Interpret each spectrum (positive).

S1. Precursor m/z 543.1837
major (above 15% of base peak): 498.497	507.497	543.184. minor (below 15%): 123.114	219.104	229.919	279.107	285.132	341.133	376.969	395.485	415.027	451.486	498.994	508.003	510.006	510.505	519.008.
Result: Tentative composition C26H32NaO11+. RT = 2.3 min

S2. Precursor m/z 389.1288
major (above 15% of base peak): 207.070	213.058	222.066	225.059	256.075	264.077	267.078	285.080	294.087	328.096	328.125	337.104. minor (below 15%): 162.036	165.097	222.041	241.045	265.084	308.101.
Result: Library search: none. Candidate ion formulas, none certain: C18H21N4O4S+ 0.17. RT = 3.2 min

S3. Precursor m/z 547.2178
major (above 15% of base peak): 123.084	263.110	297.146 [C19H21O3+]	305.148	359.169 [C17H27O8+ (loss of C11H8O3)]	363.162	381.168 [C23H25O5+ (loss of C5H10O6)]	387.155	391.153	409.163 [C24H25O6+ (loss of C4H10O5)]	413.191	423.178 [C25H27O6+ (loss of C3H8O5)]	433.164 [C26H25O6+ (loss of C2H10O5)]	445.191	451.181	487.191	505.208 [C26H33O10+ (loss of C2H2O)]	547.217 [precursor].
Result: Tentative composition C28H35O11+. (p = 0.60). RT = 4.0 min.
Chance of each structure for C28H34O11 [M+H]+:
CC(=O)OC1C(C)(C)C2CC(=O)OCC23C2CCC4(C)C(c5ccoc5)OC(=O)CC4(O)C24CC1(O)C3(O)O4, p=0.14
not listed, p=0.86

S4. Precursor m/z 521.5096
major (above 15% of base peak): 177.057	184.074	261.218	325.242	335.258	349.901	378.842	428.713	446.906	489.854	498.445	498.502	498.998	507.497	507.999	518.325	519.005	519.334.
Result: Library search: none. No formula scored well. RT = 6.4 min

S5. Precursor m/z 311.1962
major (above 15% of base peak): 144.101 [C7H14NO2+ (loss of C9H13NO2)]. minor (below 15%): 121.065 [C8H9O+ (loss of C8H18N2O3)]	127.042	145.104	266.975.
Result: Tentative composition C16H27N2O4+. This spectrum alone may not be enough to confirm it. (p = 0.73). RT = 0.4 min

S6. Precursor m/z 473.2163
major (above 15% of base peak): 149.098	159.077	177.093	313.180 [C20H25O3+ (loss of C6H8O5)]	391.198	409.201 [C25H29O5+ (loss of CH2O2 + H2O)]	410.199	427.214 [C25H31O6+ (loss of CH2O2)]	428.210	437.189	455.164	455.209 [C26H31O7+ (loss of H2O)]	456.217	473.214 [precursor]. minor (below 15%): 155.091	161.060 [C10H9O2+]	195.117 [C15H15+]	265.118.
Result: Tentative composition C26H33O8+. (p = 0.63). RT = 3.8 min.
Chance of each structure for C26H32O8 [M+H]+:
CC12OC3CC(O1)C1(C=O)C4C(O)CC5(C)CC(c6ccc(=O)oc6)CC5(O)C4CCC1(C3)O2, p=0.14
Bryophyllin A, CC12OC3CC(O1)C1(C=O)C4C(O)CC5(C)C(c6ccc(=O)oc6)CCC5(O)C4CCC1(C3)O2, p=0.10
CC12OC3CC(O1)C1(C=O)C4CCC5(C)C(c6ccc(=O)oc6)C(O)CC5(O)C4CCC1(C3)O2, p=0.05
not listed, p=0.71

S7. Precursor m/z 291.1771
major (above 15% of base peak): 157.083 [C6H14NaO3+ (loss of C6H14O3)]	251.070	285.016. minor (below 15%): 105.033	116.981	155.877	158.090	172.011	191.061	211.032	229.959	230.087	239.941	243.080	261.984	272.122	273.059	284.953.
Result: Likely 2-(2-Ethoxyethoxy)ethanol, CCOCCOCCO (C6H14O3, [2M+Na]+). Class: Organooxygen compounds. This ion alone may not settle the call. (p = 0.75). RT = 1.4 min

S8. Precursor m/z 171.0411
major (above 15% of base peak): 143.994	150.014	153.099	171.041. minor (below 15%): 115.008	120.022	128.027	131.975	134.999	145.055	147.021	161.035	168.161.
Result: Tentative composition C9H8NaO2+. This ion alone may not settle the call. RT = 0.6 min

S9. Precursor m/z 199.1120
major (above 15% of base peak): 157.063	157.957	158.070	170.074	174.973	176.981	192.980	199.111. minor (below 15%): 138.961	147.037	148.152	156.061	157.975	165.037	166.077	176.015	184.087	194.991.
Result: Ion formula C14H15O+; adduct and structure open. This scan alone may not settle the call. Some main peaks are unassigned, so the spectrum may be mixed. RT = 2.7 min

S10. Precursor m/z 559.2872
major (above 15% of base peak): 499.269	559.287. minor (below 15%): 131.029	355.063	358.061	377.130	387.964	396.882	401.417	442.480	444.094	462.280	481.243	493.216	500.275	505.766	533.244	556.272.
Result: Tentative composition C29H44NaO9+. (p = 0.84). RT = 3.9 min

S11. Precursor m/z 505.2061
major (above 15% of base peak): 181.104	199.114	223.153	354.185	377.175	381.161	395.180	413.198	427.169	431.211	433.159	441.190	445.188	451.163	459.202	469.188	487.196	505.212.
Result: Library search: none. Candidate ion formulas, none certain: C24H30FN4O7+ 0.18. Neutral losses: H2O to 487.196, 2 H2O to 469.188, CH2O2 to 459.202, CH2O2 + H2O to 441.190. RT = 4.0 min

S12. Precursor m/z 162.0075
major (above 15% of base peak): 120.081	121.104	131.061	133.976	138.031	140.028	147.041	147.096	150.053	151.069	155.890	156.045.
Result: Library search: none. No formula scored well. Neutral losses: C2H4 to 133.976. RT = 5.7 min

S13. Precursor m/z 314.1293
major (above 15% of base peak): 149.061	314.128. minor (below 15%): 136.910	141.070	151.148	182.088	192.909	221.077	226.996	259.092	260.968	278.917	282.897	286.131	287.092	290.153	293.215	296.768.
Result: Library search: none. No formula scored well. Neutral losses: C5H8O4 to 182.088. Low-mass fragments fit 151.148 C11H19+, 141.070 C11H9+. RT = 7.4 min

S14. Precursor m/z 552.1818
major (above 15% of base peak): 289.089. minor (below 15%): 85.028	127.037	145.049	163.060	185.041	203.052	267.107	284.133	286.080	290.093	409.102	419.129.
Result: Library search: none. Candidate ion formulas, none certain: C24H30N3O12+ 0.10. RT = 0.6 min

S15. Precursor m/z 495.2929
major (above 15% of base peak): 373.235 [C23H33O4+ (loss of C4H10O4)]	391.247 [C23H35O5+ (loss of C4H8O3)]	435.277 [C25H39O6+ (loss of C2H4O2)]	436.280	495.297 [precursor]. minor (below 15%): 121.100 [C9H13+]	163.112 [C11H15O+]	185.130	197.130	209.117 [C12H17O3+]	213.162 [C16H21+]	241.199	265.089 [C10H17O8+]	357.239 [C23H33O3+ (loss of C4H10O5)]	374.863	417.267	459.261	477.294.
Result: Tentative composition C27H43O8+. This ion alone may not settle the call. (p = 0.60). RT = 3.9 min

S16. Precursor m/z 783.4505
major (above 15% of base peak): 256.147	284.139	355.177	402.690	403.192	760.413	766.426 [C38H56N9O8+ (loss of NH3)]	767.430. minor (below 15%): 356.180	403.697	468.257	477.280	604.331	667.364	689.364	761.413	766.333	768.438.
Result: Tentative composition C38H59N10O8+. This ion alone may not settle the call. (p = 0.83). RT = 4.3 min

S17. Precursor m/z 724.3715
major (above 15% of base peak): 585.345	586.344	646.340 [C39H44N5O4+ (loss of C2H6O3)]	688.356	706.359 [C41H48N5O6+ (loss of H2O)]	707.375	724.371 [precursor]. minor (below 15%): 121.097 [C4H13N2O2+]	223.147 [C17H19+]	251.142 [C18H19O+]	419.135	465.295 [C25H41N2O6+]	466.304	483.319	525.318	628.339 [C37H46N3O6+ (loss of C4H4N2O)]	647.355 [C40H47N4O4+ (loss of CH3NO3)]	689.351.
Result: Tentative composition C41H50N5O7+. (p = 0.56). RT = 4.2 min

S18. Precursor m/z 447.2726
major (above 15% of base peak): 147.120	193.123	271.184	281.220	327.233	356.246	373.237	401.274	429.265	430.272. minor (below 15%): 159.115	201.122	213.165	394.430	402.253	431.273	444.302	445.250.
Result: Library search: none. No formula scored well. Neutral losses: CH3NO to 402.253. RT = 7.4 min

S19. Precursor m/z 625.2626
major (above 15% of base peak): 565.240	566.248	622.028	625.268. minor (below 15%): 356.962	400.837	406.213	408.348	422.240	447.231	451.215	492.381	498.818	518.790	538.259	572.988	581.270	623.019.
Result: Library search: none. No formula scored well. Neutral losses: CO2 to 581.270, C2H4O2 to 565.240. RT = 9.5 min

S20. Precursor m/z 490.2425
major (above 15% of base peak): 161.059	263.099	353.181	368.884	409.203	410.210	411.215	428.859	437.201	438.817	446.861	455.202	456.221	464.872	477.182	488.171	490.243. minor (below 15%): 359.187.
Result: Tentative composition C26H36NO8+. This scan alone may not settle the call. Some main peaks are unassigned, so the spectrum may be mixed. RT = 3.8 min

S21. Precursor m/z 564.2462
major (above 15% of base peak): 101.038 [C8H5+]	146.116	225.092 [C15H13O2+]	257.110	273.115	279.105 [C11H19O8+]	337.105	350.159 [C18H24NO6+]	405.166 [C25H25O5+ (loss of C3H13NO6)]	409.156	427.177	445.184 [C24H29O8+ (loss of C4H9NO3)]	446.188	451.169	488.194 [C25H30NO9+ (loss of C3H8O2)]	509.976	548.213 [C27H34NO11+ (loss of CH4)]	564.243 [precursor].
Result: Tentative composition C28H38NO11+. This ion alone may not settle the call. (p = 0.57). RT = 4.0 min

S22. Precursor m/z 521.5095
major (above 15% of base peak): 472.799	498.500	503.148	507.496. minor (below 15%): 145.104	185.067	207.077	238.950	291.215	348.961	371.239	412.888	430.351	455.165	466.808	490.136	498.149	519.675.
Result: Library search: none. No formula scored well. RT = 3.4 min

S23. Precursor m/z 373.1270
major (above 15% of base peak): 137.059 [C8H9O2+]	138.064	149.057	222.068	250.063	325.112	337.103	343.117 [C19H19O6+ (loss of CH2O)]. minor (below 15%): 147.052	169.086 [C9H13O3+]	179.088	181.053	207.064 [C11H11O4+ (loss of C9H10O3)]	223.071	296.957	301.037 [C15H9O7+ (loss of C5H12)]	325.069 [C18H13O6+ (loss of C2H8O)]	354.886.
Result: Tentative composition C20H21O7+. This ion alone may not settle the call. (p = 0.53). RT = 2.5 min

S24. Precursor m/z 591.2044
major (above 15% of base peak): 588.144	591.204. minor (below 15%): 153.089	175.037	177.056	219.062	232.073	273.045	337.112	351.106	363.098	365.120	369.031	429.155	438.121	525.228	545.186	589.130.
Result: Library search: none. No formula scored well. Neutral losses: C6H10O5 to 429.155. RT = 2.3 min

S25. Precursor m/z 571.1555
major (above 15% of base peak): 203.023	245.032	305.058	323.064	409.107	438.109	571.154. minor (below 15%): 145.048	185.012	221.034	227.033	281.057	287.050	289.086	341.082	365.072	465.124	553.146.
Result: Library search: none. Candidate ion formulas, none certain: C27H27N2O12+ 0.31. Neutral losses: H2O to 553.146. RT = 0.6 min

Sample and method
Sample origin: Citrus sinensis
Mass spectrometer: maXis 4G
Preparation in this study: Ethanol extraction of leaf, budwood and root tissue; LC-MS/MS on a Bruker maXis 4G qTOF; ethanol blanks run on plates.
Extract: ethanol
Title: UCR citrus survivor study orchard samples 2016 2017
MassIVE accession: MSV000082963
